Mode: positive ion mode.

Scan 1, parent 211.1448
{70.0660, 0.288} "C4H8N+ (loss of C7H11NO2)"
{83.0648, 0.009}
{84.8948, 0.009}
{86.0972, 0.102} "C5H12N+ (loss of C6H7NO2)"
{93.8644, 0.009}
{98.0609, 0.015} "C5H8NO+ (loss of C6H11NO)"
{98.9759, 0.107}
{104.9641, 0.019}
{112.9134, 0.009}
{116.9864, 0.057}
{119.9568, 0.009}
{126.9758, 0.009}
{127.0871, 0.016} "C6H11N2O+ (loss of C5H8O)"
{132.9588, 0.058}
{134.9969, 0.013}
{138.1281, 0.049} "C9H16N+ (loss of C2H3NO2)"
{146.9187, 0.057}
{146.9743, 0.037}
{150.9692, 0.017}
{155.1549, 0.024} "C9H19N2+ (loss of C2O2)"
{164.9851, 0.034}
{178.9856, 0.015}
{183.1497, 0.126} "C10H19N2O+ (loss of CO)"
{186.9920, 0.020}
{194.1183, 0.017} "C11H16NO2+ (loss of NH3)"
{196.9974, 0.014}
{197.0127, 0.013}
{211.1447, 1.000} "C11H19N2O2+ (precursor)"
Result: Tentatively Cyclo(proline-leucine), CC(C)CC1NC(=O)C2CCCN2C1=O or a related isomer (C11H18N2O2, [M+H]+). (p = 0.58). RT 1239 s.
Chance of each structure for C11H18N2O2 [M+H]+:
- Cyclo(proline-leucine), CC(C)CC1NC(=O)C2CCCN2C1=O, p=58%
- none of these, p=42%

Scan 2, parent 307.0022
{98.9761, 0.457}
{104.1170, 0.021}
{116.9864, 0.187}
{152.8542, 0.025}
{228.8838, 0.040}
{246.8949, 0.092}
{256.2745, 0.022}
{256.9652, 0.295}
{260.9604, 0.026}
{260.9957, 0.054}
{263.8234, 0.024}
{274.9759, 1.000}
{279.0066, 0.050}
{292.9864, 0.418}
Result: Reads as inorganic or metal-containing ion. (p = 0.80). RT 1239 s.

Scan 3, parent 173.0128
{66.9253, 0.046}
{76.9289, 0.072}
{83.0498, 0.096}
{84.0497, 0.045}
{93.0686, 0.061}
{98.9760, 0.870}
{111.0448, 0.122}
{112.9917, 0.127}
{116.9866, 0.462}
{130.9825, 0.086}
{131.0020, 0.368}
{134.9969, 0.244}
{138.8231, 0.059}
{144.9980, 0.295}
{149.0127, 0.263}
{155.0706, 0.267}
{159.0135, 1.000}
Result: Reads as calcium adduct ion (CaC5H9O4+). (p = 0.53). RT 1239 s.

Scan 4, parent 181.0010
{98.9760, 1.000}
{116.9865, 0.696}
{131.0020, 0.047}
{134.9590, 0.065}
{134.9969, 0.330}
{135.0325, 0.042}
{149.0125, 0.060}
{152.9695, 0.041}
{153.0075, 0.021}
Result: Reads as inorganic or metal-containing ion. (p = 0.80). RT 1242 s.

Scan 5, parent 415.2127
{119.0861, 1.000} "C9H11+"
{274.9755, 0.073}
{369.1402, 0.073}
{387.1522, 0.275}
{405.1634, 0.116}
Result: Composition C24H31O6+; not identified further. (p = 0.97). RT 1242 s.
Chance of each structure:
- Schizandrin, COc1cc2c(c(OC)c1OC)-c1c(cc(OC)c(OC)c1OC)CC(C)(O)C(C)C2 as [M+H-H2O]+, p=30%
- CCc1ccc(C2OC3COC(c4ccc(CC)cc4)OC3C(C(O)CO)O2)cc1 as [M+H]+, p=8%
- Dimethyldibenzylidene sorbitol, Cc1ccc(C2OC3COC(c4ccc(C)c(C)c4)OC3C(C(O)CO)O2)cc1C as [M+H]+, p=6%
- none of these, p=56%

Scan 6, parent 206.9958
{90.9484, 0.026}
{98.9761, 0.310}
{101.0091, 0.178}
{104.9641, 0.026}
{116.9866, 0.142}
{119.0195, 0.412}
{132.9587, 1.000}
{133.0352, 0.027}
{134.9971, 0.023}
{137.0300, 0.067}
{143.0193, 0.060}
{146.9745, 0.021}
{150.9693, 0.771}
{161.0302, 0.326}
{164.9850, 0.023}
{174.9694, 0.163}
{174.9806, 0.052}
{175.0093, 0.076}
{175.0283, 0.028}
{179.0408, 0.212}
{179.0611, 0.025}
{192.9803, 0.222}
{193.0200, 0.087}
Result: Reads as inorganic or metal-containing ion. (p = 0.80). RT 1244 s.

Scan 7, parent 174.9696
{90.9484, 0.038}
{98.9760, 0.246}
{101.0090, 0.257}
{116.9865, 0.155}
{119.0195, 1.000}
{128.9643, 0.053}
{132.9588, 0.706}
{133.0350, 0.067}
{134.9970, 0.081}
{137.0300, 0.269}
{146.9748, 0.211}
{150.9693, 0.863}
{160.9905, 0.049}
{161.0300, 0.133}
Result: Reads as iron adduct ion (FeC4H7O4+). (p = 0.69). RT 1244 s.

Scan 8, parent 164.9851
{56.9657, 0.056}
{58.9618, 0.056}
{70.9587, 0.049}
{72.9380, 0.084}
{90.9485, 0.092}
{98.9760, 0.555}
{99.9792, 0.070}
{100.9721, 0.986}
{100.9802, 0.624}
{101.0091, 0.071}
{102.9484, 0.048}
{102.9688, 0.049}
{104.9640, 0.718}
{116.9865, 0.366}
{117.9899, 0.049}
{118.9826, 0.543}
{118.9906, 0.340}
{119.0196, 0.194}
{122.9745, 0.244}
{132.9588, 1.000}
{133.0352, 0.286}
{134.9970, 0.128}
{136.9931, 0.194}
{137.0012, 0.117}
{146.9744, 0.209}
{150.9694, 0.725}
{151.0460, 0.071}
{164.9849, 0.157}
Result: Reads as inorganic or metal-containing ion. (p = 0.80). RT 1244 s.

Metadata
Organism or sample type: Pseudomonas putida
MS platform: Q Exactive
Preparation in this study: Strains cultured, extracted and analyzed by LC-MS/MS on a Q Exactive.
Run details: strain: NA-1
Study: Tiny Earth JGI strains Batch 1
